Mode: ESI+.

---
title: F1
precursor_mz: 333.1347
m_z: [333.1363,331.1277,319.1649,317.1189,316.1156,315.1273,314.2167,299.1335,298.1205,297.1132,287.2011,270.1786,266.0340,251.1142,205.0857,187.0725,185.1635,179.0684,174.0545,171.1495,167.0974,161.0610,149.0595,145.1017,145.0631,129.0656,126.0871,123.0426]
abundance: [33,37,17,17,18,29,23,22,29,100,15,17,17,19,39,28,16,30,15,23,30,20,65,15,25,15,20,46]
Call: Likely NC1CCN(c2nc3c(cc2F)c(=O)c(C(=O)O)cn3C2CC2)C1 (C16H17FN4O3, [M+H]+). It comes off at 2.5 min.
Peak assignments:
- 129.0656 C5H9N2O2+
- 145.0631 C8H7N3+•
- 161.0610 C7H10FO3+
- 167.0974 C9H12FN2+
- 174.0545 C10H8NO2+
- 179.0684 C8H9N3O2+•
- 205.0857 C12H13O3+
- 251.1142 C11H15N4O3+ (C5H3F lost)
- 297.1132 C16H14FN4O+ (2 H2O lost)
- 298.1205 C16H15FN4O+•
- 333.1363 C16H18FN4O3+ (precursor)
Candidates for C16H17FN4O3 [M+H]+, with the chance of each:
- NC1CCN(c2nc3c(cc2F)c(=O)c(C(=O)O)cn3C2CC2)C1, p=79%
- none of these, p=21%

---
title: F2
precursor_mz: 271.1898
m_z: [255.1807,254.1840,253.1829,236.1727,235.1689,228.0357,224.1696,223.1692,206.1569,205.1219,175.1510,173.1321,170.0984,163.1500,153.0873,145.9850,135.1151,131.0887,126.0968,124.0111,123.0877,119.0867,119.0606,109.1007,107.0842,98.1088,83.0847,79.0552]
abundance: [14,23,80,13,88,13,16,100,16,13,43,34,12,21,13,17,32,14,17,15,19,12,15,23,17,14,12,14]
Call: The ion is C15H27O4+. It comes off at 2.5 min.

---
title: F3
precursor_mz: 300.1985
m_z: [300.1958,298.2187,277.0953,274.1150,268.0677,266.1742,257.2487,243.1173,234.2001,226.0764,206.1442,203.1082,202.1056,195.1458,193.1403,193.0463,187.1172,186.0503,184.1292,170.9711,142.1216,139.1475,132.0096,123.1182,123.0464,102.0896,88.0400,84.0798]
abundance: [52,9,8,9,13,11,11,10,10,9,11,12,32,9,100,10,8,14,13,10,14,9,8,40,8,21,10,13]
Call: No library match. No confident formula. By mass alone: 139.1475 C10H19+, 84.0798 C5H10N+. It comes off at 2.5 min.

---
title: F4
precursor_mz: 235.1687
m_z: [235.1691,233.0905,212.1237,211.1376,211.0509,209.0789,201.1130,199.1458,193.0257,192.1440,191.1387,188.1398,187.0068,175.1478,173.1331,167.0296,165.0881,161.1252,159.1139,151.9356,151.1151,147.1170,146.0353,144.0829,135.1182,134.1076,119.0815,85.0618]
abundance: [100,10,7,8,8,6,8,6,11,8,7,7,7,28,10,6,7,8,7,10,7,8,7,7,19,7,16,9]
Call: The ion is C15H23O2+. It comes off at 2.5 min.

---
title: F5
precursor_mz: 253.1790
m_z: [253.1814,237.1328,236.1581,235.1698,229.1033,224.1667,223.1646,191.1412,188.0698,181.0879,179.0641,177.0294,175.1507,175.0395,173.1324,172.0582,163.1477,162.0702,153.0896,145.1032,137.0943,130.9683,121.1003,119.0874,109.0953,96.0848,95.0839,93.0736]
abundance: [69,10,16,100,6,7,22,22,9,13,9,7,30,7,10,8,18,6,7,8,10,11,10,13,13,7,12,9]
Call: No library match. No confident formula. By mass alone: 163.1477 C12H19+, 121.1003 C9H13+. It comes off at 2.5 min.

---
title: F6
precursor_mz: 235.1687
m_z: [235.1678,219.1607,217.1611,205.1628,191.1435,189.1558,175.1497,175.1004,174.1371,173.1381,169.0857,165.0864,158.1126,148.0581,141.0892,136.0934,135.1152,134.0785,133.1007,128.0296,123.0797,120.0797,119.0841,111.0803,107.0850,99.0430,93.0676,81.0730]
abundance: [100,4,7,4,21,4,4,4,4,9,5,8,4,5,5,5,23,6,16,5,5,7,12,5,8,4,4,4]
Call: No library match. No confident formula. By mass alone: 133.1007 C10H13+, 111.0803 C7H11O+, 107.0850 C8H11+. It comes off at 2.5 min.

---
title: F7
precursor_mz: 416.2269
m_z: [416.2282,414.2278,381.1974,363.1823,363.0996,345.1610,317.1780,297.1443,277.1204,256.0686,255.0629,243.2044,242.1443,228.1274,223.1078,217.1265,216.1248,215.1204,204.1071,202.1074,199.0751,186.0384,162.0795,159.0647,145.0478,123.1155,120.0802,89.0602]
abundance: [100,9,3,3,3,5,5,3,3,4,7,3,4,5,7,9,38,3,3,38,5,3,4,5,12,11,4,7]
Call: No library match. No confident formula. By mass alone: 120.0802 C8H10N+, 89.0602 C4H9O2+. Often a marker: 89.0602 (polyethylene glycol unit); isomers are possible. It comes off at 2.5 min.

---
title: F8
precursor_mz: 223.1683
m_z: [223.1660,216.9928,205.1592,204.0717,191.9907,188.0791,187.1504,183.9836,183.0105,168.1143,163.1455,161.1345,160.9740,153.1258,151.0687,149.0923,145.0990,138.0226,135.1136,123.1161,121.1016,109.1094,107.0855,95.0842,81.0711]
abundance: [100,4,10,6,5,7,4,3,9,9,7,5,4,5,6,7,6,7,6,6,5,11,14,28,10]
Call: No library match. No confident formula. By mass alone: 123.1161 C9H15+, 121.1016 C9H13+, 107.0855 C8H11+. It comes off at 2.5 min.

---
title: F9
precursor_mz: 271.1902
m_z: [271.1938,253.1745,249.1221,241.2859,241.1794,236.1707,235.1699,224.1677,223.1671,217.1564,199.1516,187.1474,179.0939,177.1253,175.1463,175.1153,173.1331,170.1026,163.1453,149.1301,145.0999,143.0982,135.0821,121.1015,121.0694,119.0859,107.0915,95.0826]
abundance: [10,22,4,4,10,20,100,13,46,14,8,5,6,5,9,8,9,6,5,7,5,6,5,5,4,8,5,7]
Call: The ion is C15H27O4+. Another ion of the same compound would help confirm this. It comes off at 2.5 min.

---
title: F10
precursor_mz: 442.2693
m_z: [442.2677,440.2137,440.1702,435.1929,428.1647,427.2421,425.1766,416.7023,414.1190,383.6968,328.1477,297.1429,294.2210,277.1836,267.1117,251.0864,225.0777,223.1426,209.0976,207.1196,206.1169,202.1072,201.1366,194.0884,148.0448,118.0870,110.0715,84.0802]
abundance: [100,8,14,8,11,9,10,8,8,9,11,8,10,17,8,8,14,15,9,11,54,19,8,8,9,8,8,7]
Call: Tentative composition C25H36N3O4+. It comes off at 2.6 min.

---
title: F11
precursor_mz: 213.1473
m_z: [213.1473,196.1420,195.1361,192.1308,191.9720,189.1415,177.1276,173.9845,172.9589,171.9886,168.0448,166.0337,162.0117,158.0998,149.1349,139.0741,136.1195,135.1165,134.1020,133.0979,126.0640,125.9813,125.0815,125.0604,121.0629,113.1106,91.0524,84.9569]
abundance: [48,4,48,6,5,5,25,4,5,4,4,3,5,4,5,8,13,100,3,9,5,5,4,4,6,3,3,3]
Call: Ion C12H21O3+, likely [M+H]+ of C12H20O3; structure open. A better scan would help confirm this. It comes off at 2.6 min.
Peak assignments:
- 135.1165 C10H15+ (C2H6O3 lost)
- 139.0741 C8H11O2+ (C4H10O lost)
- 177.1276 C12H17O+ (2 H2O lost)
- 213.1473 C12H21O3+ (precursor)
Candidates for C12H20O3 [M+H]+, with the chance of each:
- cucurbic acid, CCC=CCC1C(O)CCC1CC(=O)O, p=44%
- CCC=CCC1CCC(O)C1CC(=O)O, p=4%
- CCCCCC12OC(=O)CC1CCC2O, p=3%
- none of these, p=49%

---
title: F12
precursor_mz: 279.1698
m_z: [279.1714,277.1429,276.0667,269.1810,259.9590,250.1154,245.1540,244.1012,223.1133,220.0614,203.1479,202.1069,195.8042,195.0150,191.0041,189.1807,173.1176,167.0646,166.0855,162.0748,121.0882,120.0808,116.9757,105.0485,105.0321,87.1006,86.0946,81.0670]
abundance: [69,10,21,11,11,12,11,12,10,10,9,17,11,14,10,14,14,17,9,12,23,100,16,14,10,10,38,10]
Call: Ion C15H23N2O3+, likely [M+H]+ of C15H22N2O3; structure open. Some main peaks are unassigned, so the spectrum may be mixed. It comes off at 2.6 min.

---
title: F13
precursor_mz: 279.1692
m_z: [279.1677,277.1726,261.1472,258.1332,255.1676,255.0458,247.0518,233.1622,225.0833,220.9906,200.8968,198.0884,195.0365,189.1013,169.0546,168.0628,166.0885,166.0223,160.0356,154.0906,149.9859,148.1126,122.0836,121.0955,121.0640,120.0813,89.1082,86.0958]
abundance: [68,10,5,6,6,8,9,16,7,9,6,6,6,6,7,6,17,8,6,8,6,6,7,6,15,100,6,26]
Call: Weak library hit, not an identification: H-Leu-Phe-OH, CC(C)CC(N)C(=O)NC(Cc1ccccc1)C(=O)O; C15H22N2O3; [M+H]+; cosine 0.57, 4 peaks. Formula candidates: C15H23N2O3+ (36% of fragment height). If right, neutral C15H22N2O3, [M+H]+. Under C15H23N2O3+: fragment formulas: 189.1013 C11H13N2O+, 148.1126 C10H14N+, 121.0640 C8H9O+, 120.0813 C8H10N+, 86.0958 C5H12N+. It comes off at 2.6 min.

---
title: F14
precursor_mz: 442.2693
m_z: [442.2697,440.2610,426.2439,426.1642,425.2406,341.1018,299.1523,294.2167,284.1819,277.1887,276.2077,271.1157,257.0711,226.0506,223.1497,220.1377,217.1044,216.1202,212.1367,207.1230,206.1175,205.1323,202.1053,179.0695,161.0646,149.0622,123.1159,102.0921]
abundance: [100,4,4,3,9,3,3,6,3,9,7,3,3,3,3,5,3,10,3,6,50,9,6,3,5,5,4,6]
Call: Tentative composition C25H36N3O4+. It comes off at 2.6 min.
Peak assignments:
- 123.1159 C9H15+
- 179.0695 C10H11O3+
- 205.1323 C12H17N2O+
- 206.1175 C12H16NO2+
- 226.0506 C13H8NO3+
- 294.2167 C16H28N3O2+
- 425.2406 C25H33N2O4+ (NH3 lost)
- 442.2697 C25H36N3O4+ (precursor)

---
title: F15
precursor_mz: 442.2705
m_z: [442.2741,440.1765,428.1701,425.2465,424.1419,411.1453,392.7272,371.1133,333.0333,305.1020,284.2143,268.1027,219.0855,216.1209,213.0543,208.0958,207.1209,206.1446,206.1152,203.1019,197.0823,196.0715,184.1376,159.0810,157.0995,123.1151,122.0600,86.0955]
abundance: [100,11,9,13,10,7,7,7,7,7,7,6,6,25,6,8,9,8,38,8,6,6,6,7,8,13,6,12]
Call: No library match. No confident formula. By mass alone: 122.0600 C7H8NO+, 86.0955 C5H12N+. Often a marker: 86.0955 (leucine or isoleucine immonium); isomers are possible. It comes off at 2.6 min.

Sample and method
Sample origin: Mus musculus
MS platform: maXis
Health: autism spectrum disorder model
Study: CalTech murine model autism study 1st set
